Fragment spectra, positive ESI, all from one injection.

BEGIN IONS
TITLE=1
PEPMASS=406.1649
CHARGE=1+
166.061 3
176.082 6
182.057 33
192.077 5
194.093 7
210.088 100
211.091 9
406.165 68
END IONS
Ion formula probably C19H25ClN5O3+. It comes off at 169 s.
Annotated peaks: 406.165 = C19H25ClN5O3+ (precursor); 210.088 = C9H12N3O3+; 194.093 = C9H12N3O2+; 192.077 = C9H10N3O2+; 182.057 = C7H8N3O3+; 176.082 = C9H10N3O+

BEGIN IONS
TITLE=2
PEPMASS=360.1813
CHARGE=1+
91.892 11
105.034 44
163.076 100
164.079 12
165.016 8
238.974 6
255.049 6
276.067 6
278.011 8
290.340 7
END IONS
Ion formula probably C20H26NO5+. A better scan would help confirm this. It comes off at 171 s.
Annotated peaks: 163.076 = C10H11O2+; 105.034 = C7H5O+

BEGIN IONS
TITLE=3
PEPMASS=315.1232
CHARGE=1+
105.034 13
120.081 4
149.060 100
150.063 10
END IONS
Likely formula C18H18O5 ([M+H]+, ion C18H19O5+). A better scan would help confirm this. It comes off at 171 s.
Possible structures for C18H18O5 [M+H]+ (probability): Diethylene glycol dibenzoate, O=C(OCCOCCOC(=O)c1ccccc1)c1ccccc1 (33%); other (67%)
Annotated peaks: 149.060 = C9H9O2+; 105.034 = C7H5O+

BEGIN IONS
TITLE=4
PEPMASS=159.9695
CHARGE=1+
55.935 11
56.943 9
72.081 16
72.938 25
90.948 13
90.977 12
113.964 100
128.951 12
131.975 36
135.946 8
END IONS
Reads as inorganic or metal-containing ion. It comes off at 171 s.

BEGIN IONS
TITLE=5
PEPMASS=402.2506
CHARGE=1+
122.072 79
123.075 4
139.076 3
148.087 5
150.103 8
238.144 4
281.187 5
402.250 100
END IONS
Tentatively 6-hydroxy buspirone, O=C1CC2(CCCC2)C(O)C(=O)N1CCCCN1CCN(c2ncccn2)CC1 (C21H31N5O3, [M+H]+). Class: Diazinanes. It comes off at 173 s.
Possible structures for C21H31N5O3 [M+H]+ (probability): 6-hydroxy buspirone, O=C1CC2(CCCC2)C(O)C(=O)N1CCCCN1CCN(c2ncccn2)CC1 (64%); O=C1CC2(CCC(O)C2)CC(=O)N1CCCCN1CCN(c2ncccn2)CC1 (4%); other (32%)
Annotated peaks: 402.250 = C21H32N5O3+ (precursor); 281.187 = C15H25N2O3+; 238.144 = C13H20NO3+; 150.103 = C8H12N3+; 148.087 = C8H10N3+; 122.072 = C6H8N3+

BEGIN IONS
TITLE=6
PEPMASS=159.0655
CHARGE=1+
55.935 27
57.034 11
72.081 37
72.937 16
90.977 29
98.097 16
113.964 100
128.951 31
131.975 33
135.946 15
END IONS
The ion is C7H11O4+. A better scan would help confirm this. Some main peaks are unassigned, so the spectrum may be mixed. It comes off at 175 s.

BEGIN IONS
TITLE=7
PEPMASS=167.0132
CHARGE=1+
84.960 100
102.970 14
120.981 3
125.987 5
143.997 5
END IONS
Reads as inorganic or metal-containing ion. It comes off at 176 s.

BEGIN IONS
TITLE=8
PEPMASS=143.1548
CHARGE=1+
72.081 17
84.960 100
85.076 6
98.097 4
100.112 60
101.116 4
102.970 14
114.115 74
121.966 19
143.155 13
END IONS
Likely formula C8H18N2 ([M+H]+, ion C8H19N2+). It comes off at 178 s.
Annotated peaks: 143.155 = C8H19N2+ (precursor); 100.112 = C6H14N+; 98.097 = C6H12N+; 85.076 = C4H9N2+; 72.081 = C4H10N+

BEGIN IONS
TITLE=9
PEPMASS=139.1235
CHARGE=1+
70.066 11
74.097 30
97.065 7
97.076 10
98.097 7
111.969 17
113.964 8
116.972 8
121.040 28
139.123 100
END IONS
Ion formula probably C8H15N2+. This spectrum alone may not be enough to confirm it. It comes off at 179 s.

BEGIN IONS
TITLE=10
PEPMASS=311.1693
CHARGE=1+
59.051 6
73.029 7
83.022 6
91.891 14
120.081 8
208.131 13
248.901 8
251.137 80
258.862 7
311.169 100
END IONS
Low-mass fragments fit 73.029 C3H5O2+. It comes off at 182 s.

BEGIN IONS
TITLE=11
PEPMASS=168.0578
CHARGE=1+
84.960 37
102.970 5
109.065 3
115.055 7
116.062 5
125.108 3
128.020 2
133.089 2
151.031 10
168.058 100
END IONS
The ion is C9H11ClN+. Another ion of the same compound would help confirm this. It comes off at 183 s.

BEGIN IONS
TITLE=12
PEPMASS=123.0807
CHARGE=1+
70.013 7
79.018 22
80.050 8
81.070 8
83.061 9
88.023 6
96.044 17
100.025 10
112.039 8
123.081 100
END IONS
Likely formula C8H10O ([M+H]+, ion C8H11O+). It comes off at 183 s.

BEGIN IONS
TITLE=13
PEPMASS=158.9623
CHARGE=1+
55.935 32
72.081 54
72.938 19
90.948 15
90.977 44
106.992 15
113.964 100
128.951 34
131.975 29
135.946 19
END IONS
Reads as inorganic or metal-containing ion. It comes off at 184 s.

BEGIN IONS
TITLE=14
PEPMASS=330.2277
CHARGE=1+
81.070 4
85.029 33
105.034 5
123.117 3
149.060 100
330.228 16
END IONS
Ion formula probably C17H32NO5+. It comes off at 184 s.
Annotated peaks: 330.228 = C17H32NO5+ (precursor); 149.060 = C9H9O2+; 105.034 = C7H5O+; 85.029 = C4H5O2+; 81.070 = C6H9+

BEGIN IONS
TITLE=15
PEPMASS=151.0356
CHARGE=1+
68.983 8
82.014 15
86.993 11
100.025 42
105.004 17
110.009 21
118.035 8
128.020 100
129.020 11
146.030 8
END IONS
Likely magnesium adduct ion: MgC5H7N2O2+. It comes off at 186 s.

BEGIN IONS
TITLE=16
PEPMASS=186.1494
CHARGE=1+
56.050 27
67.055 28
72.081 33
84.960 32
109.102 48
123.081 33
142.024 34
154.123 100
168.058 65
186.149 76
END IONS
Likely formula C10H19NO2 ([M+H]+, ion C10H20NO2+). It comes off at 187 s.
Possible structures for C10H19NO2 [M+H]+ (probability): methyl 2-[1-(aminomethyl)cyclohexyl]acetate, COC(=O)CC1(CN)CCCCC1 (23%); other (77%)
Annotated peaks: 186.149 = C10H20NO2+ (precursor); 154.123 = C9H16NO+; 123.081 = C8H11O+; 109.102 = C8H13+; 72.081 = C4H10N+; 67.055 = C5H7+; 56.050 = C3H6N+

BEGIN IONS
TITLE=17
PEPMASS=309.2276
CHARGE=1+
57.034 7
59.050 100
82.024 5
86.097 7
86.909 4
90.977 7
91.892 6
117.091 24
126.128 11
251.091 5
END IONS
Tentatively PPG (5), CC(O)COC(C)COC(C)COC(C)COC(C)CO (C15H32O6, [M+H]+). Class: Organooxygen compounds. A better scan would help confirm this. It comes off at 187 s.
Possible structures for C15H32O6 [M+H]+ (probability): PPG (5), CC(O)COC(C)COC(C)COC(C)COC(C)CO (62%); CC(O)COCC(C)OC(C)COCC(C)OC(C)CO (5%); other (33%)
Annotated peaks: 117.091 = C6H13O2+; 59.050 = C3H7O+; 57.034 = C3H5O+

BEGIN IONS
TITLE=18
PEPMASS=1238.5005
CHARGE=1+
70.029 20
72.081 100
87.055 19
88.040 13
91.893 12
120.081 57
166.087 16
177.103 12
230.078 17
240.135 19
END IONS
Low-mass fragments fit 120.081 C8H10N+, 88.040 C3H6NO2+, 87.055 C3H7N2O+, 72.081 C4H10N+, 70.029 C3H4NO+. Possible markers: 120.081 (phenylalanine immonium). It comes off at 189 s.

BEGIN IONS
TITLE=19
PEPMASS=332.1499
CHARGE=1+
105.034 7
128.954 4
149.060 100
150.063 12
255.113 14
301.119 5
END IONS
Ion formula probably C18H22NO5+. A better scan would help confirm this. It comes off at 191 s.
Annotated peaks: 149.060 = C9H9O2+; 105.034 = C7H5O+

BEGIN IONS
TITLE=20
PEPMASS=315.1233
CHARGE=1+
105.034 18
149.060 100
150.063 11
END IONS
[M+H]+ of C18H18O5, probably Diethylene glycol dibenzoate, O=C(OCCOCCOC(=O)c1ccccc1)c1ccccc1. A better scan would help confirm this. It comes off at 194 s.
Possible structures for C18H18O5 [M+H]+ (probability): Diethylene glycol dibenzoate, O=C(OCCOCCOC(=O)c1ccccc1)c1ccccc1 (81%); other (19%)
Annotated peaks: 149.060 = C9H9O2+; 105.034 = C7H5O+ benzoyl

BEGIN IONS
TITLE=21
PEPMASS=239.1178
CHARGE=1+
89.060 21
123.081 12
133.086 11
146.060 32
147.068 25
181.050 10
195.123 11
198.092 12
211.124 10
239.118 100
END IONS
Ion formula probably C15H15N2O+. A better scan would help confirm this. It comes off at 196 s.

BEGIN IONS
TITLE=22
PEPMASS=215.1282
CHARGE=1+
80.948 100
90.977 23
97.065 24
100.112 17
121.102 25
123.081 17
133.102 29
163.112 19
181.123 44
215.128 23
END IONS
Ion formula probably C11H19O4+. It comes off at 199 s.

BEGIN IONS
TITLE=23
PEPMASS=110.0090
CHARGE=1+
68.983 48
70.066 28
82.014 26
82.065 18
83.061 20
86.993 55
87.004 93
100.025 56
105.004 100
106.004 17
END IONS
Likely magnesium adduct ion: MgC3H4NO2+. It comes off at 201 s.

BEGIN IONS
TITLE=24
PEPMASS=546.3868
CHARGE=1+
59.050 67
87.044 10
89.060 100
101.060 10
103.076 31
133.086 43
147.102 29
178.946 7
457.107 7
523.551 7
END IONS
Ion formula probably C25H56NO11+. It comes off at 202 s.
Possible structures for C25H52O11 [M+NH4]+ (probability): CCCCOCCOCCOCCOCCOCCOCCOCCOCCOCCOCCOC (24%); other (76%)
Annotated peaks: 147.102 = C7H15O3+; 133.086 = C6H13O3+; 103.076 = C5H11O2+; 101.060 = C5H9O2+; 89.060 = C4H9O2+; 87.044 = C4H7O2+; 59.050 = C3H7O+

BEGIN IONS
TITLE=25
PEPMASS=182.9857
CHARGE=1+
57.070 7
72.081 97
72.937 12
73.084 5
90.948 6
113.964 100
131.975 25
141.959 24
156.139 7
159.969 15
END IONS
Likely iron adduct ion: FeC5H7N2O2+. It comes off at 202 s.

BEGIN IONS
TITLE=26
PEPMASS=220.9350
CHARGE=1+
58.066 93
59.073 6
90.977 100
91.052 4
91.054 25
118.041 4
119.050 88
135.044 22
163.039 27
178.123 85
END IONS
No confident match or formula. It comes off at 203 s.

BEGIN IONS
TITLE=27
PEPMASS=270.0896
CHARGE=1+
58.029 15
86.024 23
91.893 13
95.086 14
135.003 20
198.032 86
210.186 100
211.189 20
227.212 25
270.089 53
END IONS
Low-mass fragments fit 95.086 C7H11+, 86.024 C3H4NO2+, 58.029 C2H4NO+. It comes off at 203 s.

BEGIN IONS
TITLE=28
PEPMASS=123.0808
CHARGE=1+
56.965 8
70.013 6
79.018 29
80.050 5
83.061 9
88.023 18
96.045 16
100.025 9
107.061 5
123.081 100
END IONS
The ion is C8H11O+. May be an in-source fragment. It comes off at 204 s.

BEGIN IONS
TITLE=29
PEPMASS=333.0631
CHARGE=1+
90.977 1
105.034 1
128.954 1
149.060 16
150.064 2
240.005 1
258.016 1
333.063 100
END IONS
Tentatively Sulfadimethoxine, COc1cc(NS(=O)(=O)c2ccc(N)cc2)nc(OC)n1 (C12H14N4O4S, [M+Na]+). Class: Benzene and substituted derivatives. Another ion of the same compound would help confirm this. It comes off at 205 s.
Annotated peaks: 333.063 = C12H14N4NaO4S+ (precursor); 149.060 = C9H9O2+; 105.034 = C7H5O+

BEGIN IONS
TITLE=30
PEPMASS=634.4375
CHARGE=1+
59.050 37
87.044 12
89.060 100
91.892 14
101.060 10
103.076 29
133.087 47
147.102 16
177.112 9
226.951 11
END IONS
Likely formula C29H60O13 ([M+NH4]+, ion C29H64NO13+). Class: Organooxygen compounds. It comes off at 205 s.
Annotated peaks: 177.112 = C8H17O4+; 147.102 = C7H15O3+; 133.087 = C6H13O3+; 103.076 = C5H11O2+; 101.060 = C5H9O2+; 89.060 = C4H9O2+; 87.044 = C4H7O2+; 59.050 = C3H7O+

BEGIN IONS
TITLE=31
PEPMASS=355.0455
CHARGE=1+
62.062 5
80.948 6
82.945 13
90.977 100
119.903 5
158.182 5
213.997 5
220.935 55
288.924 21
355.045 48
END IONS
Reads as inorganic or metal-containing ion. It comes off at 205 s.

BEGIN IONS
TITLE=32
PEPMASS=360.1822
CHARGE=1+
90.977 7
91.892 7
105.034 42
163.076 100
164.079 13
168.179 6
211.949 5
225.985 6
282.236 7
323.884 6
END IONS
Likely formula C20H22O5 ([M+NH4]+, ion C20H26NO5+). Class: Benzene and substituted derivatives. A better scan would help confirm this. It comes off at 206 s.
Possible structures for C20H22O5 [M+NH4]+ (probability): Di(propylene glycol) dibenzoate, CC(COCC(C)OC(=O)c1ccccc1)OC(=O)c1ccccc1 (25%); 2-(2-benzoyloxypropoxy)propyl benzoate, CC(COC(=O)c1ccccc1)OCC(C)OC(=O)c1ccccc1 (11%); 3-(3-benzoyloxypropoxy)propyl benzoate, O=C(OCCCOCCCOC(=O)c1ccccc1)c1ccccc1 (8%); 2-(1-benzoyloxypropan-2-yloxy)propyl benzoate, CC(COC(=O)c1ccccc1)OC(C)COC(=O)c1ccccc1 (4%); other (52%)
Annotated peaks: 163.076 = C10H11O2+; 105.034 = C7H5O+

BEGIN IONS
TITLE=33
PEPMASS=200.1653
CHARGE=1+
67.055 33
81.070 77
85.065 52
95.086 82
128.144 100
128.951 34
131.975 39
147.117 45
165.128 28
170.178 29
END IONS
The ion is C11H22NO2+. A better scan would help confirm this. It comes off at 206 s.
Annotated peaks: 165.128 = C11H17O+; 147.117 = C11H15+; 95.086 = C7H11+; 85.065 = C5H9O+; 81.070 = C6H9+; 67.055 = C5H7+

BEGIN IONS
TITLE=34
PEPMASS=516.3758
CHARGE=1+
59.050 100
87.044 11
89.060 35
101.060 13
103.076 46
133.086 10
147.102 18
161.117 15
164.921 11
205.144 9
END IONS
Ion formula probably C24H54NO10+. This spectrum alone may not be enough to confirm it. It comes off at 210 s.
Annotated peaks: 205.144 = C10H21O4+; 161.117 = C8H17O3+; 147.102 = C7H15O3+; 133.086 = C6H13O3+; 103.076 = C5H11O2+; 101.060 = C5H9O2+; 89.060 = C4H9O2+; 87.044 = C4H7O2+; 59.050 = C3H7O+

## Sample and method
Species: Homo sapiens
Instrument: Q Exactive
Material: serum
Project: U19 T1000 Serum Untargeted Metabolomics
Tags: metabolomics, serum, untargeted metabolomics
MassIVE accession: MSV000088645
